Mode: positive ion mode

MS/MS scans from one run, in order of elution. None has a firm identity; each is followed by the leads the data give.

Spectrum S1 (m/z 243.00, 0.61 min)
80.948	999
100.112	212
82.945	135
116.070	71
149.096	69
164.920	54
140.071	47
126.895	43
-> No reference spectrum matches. No formula scored well.

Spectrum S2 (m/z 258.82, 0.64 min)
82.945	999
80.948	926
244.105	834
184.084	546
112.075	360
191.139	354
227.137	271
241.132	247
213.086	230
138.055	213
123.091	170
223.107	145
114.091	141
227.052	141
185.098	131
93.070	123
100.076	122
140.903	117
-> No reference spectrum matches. No formula scored well.

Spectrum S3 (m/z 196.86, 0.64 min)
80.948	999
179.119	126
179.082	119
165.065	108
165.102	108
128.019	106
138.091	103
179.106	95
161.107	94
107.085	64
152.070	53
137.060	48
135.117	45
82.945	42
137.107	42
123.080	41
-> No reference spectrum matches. No formula scored well.

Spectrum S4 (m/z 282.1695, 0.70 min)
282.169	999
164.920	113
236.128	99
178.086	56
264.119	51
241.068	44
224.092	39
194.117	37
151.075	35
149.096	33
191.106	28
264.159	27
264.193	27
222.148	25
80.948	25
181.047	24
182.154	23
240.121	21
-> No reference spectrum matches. No formula scored well. By mass alone: 149.096 C10H13O+.

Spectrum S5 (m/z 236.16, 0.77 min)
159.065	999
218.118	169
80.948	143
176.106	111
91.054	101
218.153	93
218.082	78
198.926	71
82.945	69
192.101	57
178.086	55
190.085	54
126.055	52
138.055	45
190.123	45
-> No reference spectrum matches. No formula scored well.

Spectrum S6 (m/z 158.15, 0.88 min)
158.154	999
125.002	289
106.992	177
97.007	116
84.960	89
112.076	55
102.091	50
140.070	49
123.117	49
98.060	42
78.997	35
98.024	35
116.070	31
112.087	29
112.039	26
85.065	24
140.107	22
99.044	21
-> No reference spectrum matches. No formula scored well.

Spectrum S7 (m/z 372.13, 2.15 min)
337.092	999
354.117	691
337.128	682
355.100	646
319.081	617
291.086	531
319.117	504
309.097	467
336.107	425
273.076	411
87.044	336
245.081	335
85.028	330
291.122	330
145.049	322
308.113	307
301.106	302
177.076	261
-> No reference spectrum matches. No formula scored well. By mass alone: 145.049 C6H9O4+, 87.044 C4H7O2+, 85.028 C4H5O2+.

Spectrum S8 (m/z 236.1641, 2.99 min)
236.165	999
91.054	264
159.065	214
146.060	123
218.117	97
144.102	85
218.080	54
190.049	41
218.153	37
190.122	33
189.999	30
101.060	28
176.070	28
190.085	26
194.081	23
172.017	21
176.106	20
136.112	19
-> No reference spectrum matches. No formula scored well. By mass alone: 144.102 C7H14NO2+, 136.112 C9H14N+, 101.060 C5H9O2+, 91.054 C7H7+. Often a marker: 91.054 (benzyl or tropylium); isomers are possible.

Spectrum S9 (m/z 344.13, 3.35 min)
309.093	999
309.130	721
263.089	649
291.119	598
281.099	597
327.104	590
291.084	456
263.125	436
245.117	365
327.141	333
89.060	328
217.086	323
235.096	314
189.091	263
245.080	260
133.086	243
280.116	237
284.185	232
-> Likely calcium adduct ion: CaC18H24O4+.

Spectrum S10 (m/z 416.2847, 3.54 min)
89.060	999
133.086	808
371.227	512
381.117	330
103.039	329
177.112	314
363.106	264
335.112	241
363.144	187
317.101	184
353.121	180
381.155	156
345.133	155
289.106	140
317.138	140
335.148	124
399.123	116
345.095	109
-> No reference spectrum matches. No formula scored well. By mass alone: 103.039 C4H7O3+, 89.060 C4H9O2+. Often a marker: 89.060 (polyethylene glycol unit); isomers are possible.

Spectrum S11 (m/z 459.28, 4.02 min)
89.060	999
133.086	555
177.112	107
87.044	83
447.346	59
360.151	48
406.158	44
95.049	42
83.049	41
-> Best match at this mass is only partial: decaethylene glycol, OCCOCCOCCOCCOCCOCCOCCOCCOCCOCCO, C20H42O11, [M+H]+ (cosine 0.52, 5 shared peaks). No formula scored well. By mass alone: 89.060 C4H9O2+, 87.044 C4H7O2+. Often a marker: 89.060 (polyethylene glycol unit); isomers are possible.

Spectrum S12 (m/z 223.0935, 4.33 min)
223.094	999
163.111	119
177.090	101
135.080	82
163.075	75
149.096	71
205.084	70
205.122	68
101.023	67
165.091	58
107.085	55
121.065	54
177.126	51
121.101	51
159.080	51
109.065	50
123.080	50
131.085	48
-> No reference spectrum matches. No formula scored well. By mass alone: 123.080 C8H11O+, 109.065 C7H9O+, 107.085 C8H11+, 101.023 C4H5O3+.

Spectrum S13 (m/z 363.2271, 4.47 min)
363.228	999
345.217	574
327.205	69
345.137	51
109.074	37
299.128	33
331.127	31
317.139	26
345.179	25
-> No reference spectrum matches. No formula scored well.

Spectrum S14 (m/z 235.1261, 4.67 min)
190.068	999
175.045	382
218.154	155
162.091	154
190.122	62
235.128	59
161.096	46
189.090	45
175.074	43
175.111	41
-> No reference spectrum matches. No formula scored well.

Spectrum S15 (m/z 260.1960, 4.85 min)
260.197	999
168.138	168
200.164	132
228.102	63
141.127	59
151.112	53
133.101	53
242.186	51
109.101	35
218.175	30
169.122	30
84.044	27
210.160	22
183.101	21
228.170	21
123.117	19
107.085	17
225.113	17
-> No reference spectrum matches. No formula scored well. By mass alone: 169.122 C10H17O2+, 168.138 C10H18NO+, 141.127 C9H17O+, 123.117 C9H15+, 109.101 C8H13+, 84.044 C4H6NO+. Often a marker: 84.044 (glutamate or glutamine fragment); isomers are possible.

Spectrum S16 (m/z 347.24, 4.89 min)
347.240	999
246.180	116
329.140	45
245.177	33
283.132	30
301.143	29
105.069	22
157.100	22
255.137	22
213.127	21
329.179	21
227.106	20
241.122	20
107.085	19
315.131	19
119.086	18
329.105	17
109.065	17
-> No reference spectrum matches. No formula scored well. By mass alone: 157.100 C12H13+, 119.086 C9H11+, 109.065 C7H9O+, 107.085 C8H11+, 105.069 C8H9+.

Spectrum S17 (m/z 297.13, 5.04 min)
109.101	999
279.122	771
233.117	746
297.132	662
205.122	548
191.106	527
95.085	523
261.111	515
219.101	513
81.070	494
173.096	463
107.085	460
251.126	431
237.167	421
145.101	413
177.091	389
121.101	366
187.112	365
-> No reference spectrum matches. No formula scored well. By mass alone: 109.101 C8H13+, 107.085 C8H11+, 95.085 C7H11+, 81.070 C6H9+.

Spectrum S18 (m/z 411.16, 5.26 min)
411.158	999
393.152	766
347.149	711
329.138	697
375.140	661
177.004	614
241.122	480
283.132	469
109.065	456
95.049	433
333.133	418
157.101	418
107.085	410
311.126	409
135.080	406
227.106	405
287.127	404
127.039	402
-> Likely calcium adduct ion: CaC15H33NO7S+.

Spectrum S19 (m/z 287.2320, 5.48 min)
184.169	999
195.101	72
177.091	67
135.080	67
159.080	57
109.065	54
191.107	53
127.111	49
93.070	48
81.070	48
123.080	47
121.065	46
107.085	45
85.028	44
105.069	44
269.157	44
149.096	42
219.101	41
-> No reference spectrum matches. No formula scored well.

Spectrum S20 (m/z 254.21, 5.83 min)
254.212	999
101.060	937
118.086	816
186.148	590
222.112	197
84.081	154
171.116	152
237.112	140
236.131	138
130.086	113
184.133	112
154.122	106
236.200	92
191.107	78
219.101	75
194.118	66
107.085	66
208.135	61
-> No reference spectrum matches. No formula scored well. By mass alone: 154.122 C9H16NO+, 130.086 C6H12NO2+, 118.086 C5H12NO2+, 107.085 C8H11+, 101.060 C5H9O2+, 84.081 C5H10N+. Often a marker: 84.081 (lysine or pipecolate immonium); isomers are possible.

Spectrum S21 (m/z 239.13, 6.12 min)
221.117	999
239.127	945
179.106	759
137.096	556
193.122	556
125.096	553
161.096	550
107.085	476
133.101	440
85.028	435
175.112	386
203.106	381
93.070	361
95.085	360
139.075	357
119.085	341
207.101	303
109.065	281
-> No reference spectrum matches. No formula scored well. By mass alone: 119.085 C9H11+, 107.085 C8H11+, 95.085 C7H11+, 93.070 C7H9+.

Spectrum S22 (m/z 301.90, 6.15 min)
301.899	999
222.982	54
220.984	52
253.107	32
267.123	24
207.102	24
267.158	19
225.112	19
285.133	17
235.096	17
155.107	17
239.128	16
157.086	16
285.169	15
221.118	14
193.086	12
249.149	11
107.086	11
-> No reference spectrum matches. No formula scored well.

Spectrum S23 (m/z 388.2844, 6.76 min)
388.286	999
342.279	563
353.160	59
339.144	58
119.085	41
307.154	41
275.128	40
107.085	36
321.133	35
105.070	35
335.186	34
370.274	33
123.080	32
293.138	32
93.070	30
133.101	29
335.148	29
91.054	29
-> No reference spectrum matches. No formula scored well. By mass alone: 123.080 C8H11O+, 119.085 C9H11+, 107.085 C8H11+, 105.070 C8H9+, 93.070 C7H9+, 91.054 C7H7+.

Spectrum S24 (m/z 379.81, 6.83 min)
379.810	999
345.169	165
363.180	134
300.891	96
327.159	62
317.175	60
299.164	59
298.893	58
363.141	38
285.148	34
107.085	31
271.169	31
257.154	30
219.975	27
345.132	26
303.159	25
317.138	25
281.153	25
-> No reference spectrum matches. No formula scored well. By mass alone: 107.085 C8H11+.

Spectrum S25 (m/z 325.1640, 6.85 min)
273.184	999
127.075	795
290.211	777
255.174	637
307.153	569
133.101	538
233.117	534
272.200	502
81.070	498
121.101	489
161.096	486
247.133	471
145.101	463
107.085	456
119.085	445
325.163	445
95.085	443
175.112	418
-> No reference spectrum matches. No formula scored well. By mass alone: 127.075 C7H11O2+, 119.085 C9H11+, 107.085 C8H11+, 95.085 C7H11+, 81.070 C6H9+.
